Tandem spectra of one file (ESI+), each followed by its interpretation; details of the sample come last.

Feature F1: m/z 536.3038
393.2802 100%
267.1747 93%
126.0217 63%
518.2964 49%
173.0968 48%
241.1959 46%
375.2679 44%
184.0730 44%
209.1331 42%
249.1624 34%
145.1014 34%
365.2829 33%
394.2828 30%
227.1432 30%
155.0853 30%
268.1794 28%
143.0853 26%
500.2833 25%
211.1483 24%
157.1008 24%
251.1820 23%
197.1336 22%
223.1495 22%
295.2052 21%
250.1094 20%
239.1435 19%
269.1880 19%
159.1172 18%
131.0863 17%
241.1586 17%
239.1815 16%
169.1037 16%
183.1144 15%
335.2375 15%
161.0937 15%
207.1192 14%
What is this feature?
Mass differences fit 2 H2O to 500.2833. Fragments with one fitting formula: 159.1172 C12H15+, 157.1008 C12H13+, 155.0853 C12H11+, 145.1014 C11H13+, 143.0853 C11H11+. No confident formula. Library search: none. Retention time: 292 s.

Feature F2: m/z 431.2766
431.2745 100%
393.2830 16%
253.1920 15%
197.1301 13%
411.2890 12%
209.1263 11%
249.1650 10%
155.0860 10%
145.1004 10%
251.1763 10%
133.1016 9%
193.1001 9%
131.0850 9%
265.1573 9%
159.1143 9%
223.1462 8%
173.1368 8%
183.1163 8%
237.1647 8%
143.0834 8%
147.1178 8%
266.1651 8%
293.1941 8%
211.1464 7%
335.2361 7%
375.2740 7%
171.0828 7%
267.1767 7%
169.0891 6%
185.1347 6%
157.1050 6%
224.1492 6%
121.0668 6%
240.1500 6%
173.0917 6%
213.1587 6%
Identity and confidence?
Ion formula probably C24H40NaO5+. Retention time: 295 s.

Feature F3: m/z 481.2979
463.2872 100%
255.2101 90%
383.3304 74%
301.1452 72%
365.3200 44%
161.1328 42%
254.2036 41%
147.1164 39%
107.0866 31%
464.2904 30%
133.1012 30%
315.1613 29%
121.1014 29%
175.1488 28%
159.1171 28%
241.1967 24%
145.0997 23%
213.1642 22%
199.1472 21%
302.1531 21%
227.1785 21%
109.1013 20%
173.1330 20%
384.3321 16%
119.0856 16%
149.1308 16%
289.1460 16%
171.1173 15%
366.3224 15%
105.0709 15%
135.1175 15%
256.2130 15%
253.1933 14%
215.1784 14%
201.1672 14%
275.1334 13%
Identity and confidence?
C27H45O5S+; most likely C27H48O7S as [M+H-2H2O]+. No structure assigned. Class: Steroids and steroid derivatives. Confidence 0.78. Retention time: 298 s.
Peak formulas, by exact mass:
- 463.2872: C27H43O4S+
- 383.3304: C27H43O+
- 315.1613: C16H27O4S+
- 289.1460: C14H25O4S+
- 255.2101: C19H27+
- 254.2036: C19H26+•
- 227.1785: C17H23+
- 215.1784: C16H23+
- 213.1642: C16H21+
- 201.1672: C12H25S+
- 199.1472: C15H19+
- 175.1488: C13H19+
- 173.1330: C13H17+
- 171.1173: C13H15+
- 161.1328: C12H17+
- 159.1171: C12H15+
- 147.1164: C11H15+
- 135.1175: C10H15+
- 133.1012: C10H13+
- 121.1014: C9H13+
- 119.0856: C9H11+
- 109.1013: C8H13+

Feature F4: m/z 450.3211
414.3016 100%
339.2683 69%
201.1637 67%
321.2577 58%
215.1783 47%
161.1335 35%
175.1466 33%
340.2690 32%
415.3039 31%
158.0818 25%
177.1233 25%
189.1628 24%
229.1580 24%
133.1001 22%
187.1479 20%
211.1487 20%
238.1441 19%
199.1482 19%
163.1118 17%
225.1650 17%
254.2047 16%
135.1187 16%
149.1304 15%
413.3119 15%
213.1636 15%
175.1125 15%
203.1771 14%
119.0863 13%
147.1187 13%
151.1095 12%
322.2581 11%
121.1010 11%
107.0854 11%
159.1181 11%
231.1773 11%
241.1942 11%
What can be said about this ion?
Ion formula C26H44NO5+; adduct and structure open. Class: Steroids and steroid derivatives. Confidence 1.00. Retention time: 298 s.
Peak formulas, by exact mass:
- 339.2683: C24H35O+
- 321.2577: C24H33+
- 241.1942: C18H25+
- 238.1441: C13H20NO3+
- 229.1580: C16H21O+
- 213.1636: C16H21+
- 211.1487: C16H19+
- 201.1637: C15H21+
- 199.1482: C15H19+
- 189.1628: C14H21+
- 187.1479: C14H19+
- 175.1125: C12H15O+
- 163.1118: C11H15O+
- 158.0818: C7H12NO3+
- 133.1001: C10H13+
- 121.1010: C9H13+
- 119.0863: C9H11+
- 107.0854: C8H11+

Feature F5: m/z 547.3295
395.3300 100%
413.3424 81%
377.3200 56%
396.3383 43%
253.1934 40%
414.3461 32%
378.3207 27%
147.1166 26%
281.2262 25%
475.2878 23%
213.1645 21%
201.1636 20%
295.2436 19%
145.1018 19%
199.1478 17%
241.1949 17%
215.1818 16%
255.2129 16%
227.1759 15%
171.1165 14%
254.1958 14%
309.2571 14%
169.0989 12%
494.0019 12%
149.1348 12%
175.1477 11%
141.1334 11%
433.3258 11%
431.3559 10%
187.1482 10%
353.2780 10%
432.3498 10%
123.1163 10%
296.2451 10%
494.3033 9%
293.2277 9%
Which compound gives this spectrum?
C28H51O8S+; most likely C28H50O8S as [M+H]+. No structure assigned. Retention time: 300 s.

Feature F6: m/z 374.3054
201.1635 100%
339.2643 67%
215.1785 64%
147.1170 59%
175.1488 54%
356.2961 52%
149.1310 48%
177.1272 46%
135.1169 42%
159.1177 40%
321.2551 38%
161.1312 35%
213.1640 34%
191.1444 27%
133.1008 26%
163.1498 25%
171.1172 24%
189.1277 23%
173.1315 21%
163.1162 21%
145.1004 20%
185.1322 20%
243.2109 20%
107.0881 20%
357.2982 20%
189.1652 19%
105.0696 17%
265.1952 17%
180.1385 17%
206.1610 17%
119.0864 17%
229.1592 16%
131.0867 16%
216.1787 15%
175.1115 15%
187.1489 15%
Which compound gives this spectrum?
Ion formula probably C24H40NO2+. Confidence 0.70. Retention time: 301 s.
Structure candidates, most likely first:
- CC(CCC(N)=O)C1CCC2C3CC=C4CC(O)CCC4(C)C3CCC12C as [M+H]+ 18%
- CC(CCC(N)=O)C1CCC2C3C(O)CC4CC(O)CCC4(C)C3CCC12C as [M+H-H2O]+ 5%
- CC(CCC(N)=O)C1CCC2C3CC(O)C4CC(O)CCC4(C)C3CCC12C as [M+H-H2O]+ (in silico) 4%
- other 73%
Peak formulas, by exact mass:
- 243.2109: C18H27+
- 229.1592: C16H21O+
- 215.1785: C16H23+
- 213.1640: C16H21+
- 201.1635: C15H21+
- 189.1277: C13H17O+
- 187.1489: C14H19+
- 185.1322: C14H17+
- 180.1385: C11H18NO+
- 177.1272: C12H17O+
- 175.1488: C13H19+
- 175.1115: C12H15O+
- 173.1315: C13H17+
- 171.1172: C13H15+
- 159.1177: C12H15+
- 147.1170: C11H15+
- 145.1004: C11H13+
- 135.1169: C10H15+
- 133.1008: C10H13+
- 119.0864: C9H11+
- 105.0696: C8H9+

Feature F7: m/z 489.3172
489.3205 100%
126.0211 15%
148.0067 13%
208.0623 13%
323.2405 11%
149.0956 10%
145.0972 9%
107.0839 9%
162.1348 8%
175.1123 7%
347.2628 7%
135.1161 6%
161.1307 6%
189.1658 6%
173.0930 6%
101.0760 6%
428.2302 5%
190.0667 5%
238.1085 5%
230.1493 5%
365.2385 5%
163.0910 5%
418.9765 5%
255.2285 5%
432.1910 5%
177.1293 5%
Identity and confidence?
Ion formula probably C27H46NaO6+. Another ion of the same compound would help confirm this. Retention time: 301 s.

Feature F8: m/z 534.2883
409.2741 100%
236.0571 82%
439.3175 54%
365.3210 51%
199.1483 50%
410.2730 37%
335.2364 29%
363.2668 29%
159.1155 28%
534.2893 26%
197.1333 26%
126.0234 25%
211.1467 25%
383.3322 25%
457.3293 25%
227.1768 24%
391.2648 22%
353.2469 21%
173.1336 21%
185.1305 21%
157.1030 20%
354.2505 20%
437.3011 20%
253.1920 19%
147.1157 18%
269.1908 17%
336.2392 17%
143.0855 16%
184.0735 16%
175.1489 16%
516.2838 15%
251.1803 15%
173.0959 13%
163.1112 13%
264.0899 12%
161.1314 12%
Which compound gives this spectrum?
Ion formula probably C29H44NO6S+. Retention time: 307 s.

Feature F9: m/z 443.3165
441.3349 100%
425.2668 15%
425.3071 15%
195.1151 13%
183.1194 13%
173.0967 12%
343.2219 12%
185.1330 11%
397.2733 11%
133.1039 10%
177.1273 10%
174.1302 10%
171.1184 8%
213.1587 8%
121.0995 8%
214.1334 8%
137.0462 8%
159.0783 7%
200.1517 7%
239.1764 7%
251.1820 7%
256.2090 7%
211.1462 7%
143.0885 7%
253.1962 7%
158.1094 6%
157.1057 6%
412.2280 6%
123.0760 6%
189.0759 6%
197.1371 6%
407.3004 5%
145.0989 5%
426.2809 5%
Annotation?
Mass differences fit H2O to 425.3071. Fragments with one fitting formula: 137.0462 C5H5N4O+. No confident formula. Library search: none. Retention time: 313 s.

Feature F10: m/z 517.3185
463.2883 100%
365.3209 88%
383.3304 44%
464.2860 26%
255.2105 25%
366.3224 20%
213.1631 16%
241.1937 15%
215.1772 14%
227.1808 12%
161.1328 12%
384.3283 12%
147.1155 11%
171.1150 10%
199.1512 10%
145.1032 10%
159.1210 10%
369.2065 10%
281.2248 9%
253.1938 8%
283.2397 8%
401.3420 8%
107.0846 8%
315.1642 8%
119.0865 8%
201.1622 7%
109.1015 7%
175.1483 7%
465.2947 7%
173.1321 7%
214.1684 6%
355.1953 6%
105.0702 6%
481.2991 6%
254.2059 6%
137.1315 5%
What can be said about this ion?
Ion formula C27H49O7S+; adduct and structure open. Another ion of the same compound would help confirm this. Retention time: 313 s.

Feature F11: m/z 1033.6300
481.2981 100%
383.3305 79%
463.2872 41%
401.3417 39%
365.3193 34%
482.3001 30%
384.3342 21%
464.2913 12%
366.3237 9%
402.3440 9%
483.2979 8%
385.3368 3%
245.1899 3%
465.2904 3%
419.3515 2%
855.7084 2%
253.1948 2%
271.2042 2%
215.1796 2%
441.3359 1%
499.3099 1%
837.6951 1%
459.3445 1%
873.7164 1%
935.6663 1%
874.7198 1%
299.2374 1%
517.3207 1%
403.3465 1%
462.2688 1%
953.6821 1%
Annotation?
Ion formula probably C54H97O14S2+. Confidence 0.57. Retention time: 314 s.
Peak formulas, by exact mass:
- 483.2979: C23H47O8S+
- 481.2981: C27H45O5S+
- 463.2872: C27H43O4S+
- 401.3417: C27H45O2+
- 383.3305: C27H43O+
- 365.3193: C27H41+

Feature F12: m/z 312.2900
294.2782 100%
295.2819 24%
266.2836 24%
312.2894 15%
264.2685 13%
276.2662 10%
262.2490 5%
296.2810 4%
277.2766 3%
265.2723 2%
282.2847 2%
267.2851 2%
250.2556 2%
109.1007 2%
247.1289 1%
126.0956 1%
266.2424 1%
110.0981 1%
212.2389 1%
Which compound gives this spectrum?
C19H38NO2+; most likely C19H37NO2 as [M+H]+. No structure assigned. Confidence 0.70. Retention time: 317 s.
Peak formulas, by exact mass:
- 312.2894: precursor
- 294.2782: C19H36NO+
- 266.2836: C18H36N+
- 264.2685: C18H34N+

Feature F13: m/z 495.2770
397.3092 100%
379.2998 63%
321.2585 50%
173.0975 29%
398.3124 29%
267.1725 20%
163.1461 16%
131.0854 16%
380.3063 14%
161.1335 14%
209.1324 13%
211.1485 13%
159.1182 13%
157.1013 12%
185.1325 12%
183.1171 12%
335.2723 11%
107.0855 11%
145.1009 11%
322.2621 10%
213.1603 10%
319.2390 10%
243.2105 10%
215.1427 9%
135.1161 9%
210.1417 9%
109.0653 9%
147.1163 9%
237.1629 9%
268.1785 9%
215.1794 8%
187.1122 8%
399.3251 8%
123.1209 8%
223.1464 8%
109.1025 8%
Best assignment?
Fragments with one fitting formula: 157.1013 C12H13+, 147.1163 C11H15+, 145.1009 C11H13+, 131.0854 C10H11+, 107.0855 C8H11+. No confident formula. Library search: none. Retention time: 319 s.

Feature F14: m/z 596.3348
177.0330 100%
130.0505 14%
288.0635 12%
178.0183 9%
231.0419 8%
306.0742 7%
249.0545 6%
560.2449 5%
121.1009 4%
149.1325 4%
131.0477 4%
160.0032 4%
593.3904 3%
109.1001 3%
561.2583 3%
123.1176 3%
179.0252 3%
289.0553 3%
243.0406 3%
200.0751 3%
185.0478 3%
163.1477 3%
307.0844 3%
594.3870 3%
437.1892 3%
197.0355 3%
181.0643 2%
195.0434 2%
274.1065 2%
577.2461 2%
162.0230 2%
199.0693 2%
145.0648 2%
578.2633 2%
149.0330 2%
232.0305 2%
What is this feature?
C30H50N3O7S+; most likely C30H49N3O7S as [M+H]+. No structure assigned. Confidence 0.85. Retention time: 321 s.
Structure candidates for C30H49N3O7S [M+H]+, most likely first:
- CC(C)=CCCC(C)=CCCC(C)=CCCC(C)=CCS(=O)CC(NC(=O)CCC(N)C(=O)O)C(=O)NCC(=O)O (in silico) 21%
- other 79%
Peak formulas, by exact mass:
- 288.0635: C15H12O6+•
- 149.1325: C11H17+
- 130.0505: C5H8NO3+
- 121.1009: C9H13+

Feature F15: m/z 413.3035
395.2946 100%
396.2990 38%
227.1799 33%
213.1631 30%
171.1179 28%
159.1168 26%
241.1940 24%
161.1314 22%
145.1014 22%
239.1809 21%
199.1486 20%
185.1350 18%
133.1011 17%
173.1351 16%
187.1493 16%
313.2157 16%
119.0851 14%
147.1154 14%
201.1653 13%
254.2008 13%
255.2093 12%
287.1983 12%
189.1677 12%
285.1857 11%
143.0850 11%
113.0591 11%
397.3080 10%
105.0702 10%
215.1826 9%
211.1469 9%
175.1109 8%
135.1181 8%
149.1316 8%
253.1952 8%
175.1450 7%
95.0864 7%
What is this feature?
C27H41O3+; most likely C27H44O5 as [M+H-2H2O]+. No structure assigned. Class: Steroids and steroid derivatives. Confidence 0.89. Retention time: 340 s.
Structure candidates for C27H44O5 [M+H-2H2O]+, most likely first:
- CC(=CCCC(C)C1CCC2C3C(O)CC4CC(O)CCC4(C)C3CC(O)C12C)C(=O)O 38%
- C=CCC(CC(C)C1CCC2C3C(O)CC4CC(O)CCC4(C)C3CC(O)C12C)C(=O)O 4%
- other 58%
Peak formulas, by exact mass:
- 395.2946: C27H39O2+
- 313.2157: C21H29O2+
- 285.1857: C19H25O2+
- 253.1952: C19H25+
- 241.1940: C18H25+
- 227.1799: C17H23+
- 213.1631: C16H21+
- 199.1486: C15H19+
- 175.1109: C12H15O+
- 159.1168: C12H15+
- 149.1316: C11H17+
- 145.1014: C11H13+
- 143.0850: C11H11+
- 133.1011: C10H13+
- 119.0851: C9H11+
- 113.0591: C6H9O2+
- 105.0702: C8H9+
- 95.0864: C7H11+

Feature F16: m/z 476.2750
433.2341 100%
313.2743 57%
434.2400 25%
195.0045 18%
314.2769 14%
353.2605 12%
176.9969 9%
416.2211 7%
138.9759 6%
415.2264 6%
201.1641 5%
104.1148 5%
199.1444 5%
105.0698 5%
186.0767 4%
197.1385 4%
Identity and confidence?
Tentatively the lipid LPE 16:0 (C21H44NO7P, [M+Na]+). Retention time: 348 s.

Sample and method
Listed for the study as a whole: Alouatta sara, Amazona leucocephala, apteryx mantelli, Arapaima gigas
Mass spectrometer: maXis
Method: positive ESI, C18, maXis qTOF
Extract: methanol (100%)
Material: gall bladder
Order: charadriiformes
Data set: BileAcid - AnimalExtracts 88 positive
Repository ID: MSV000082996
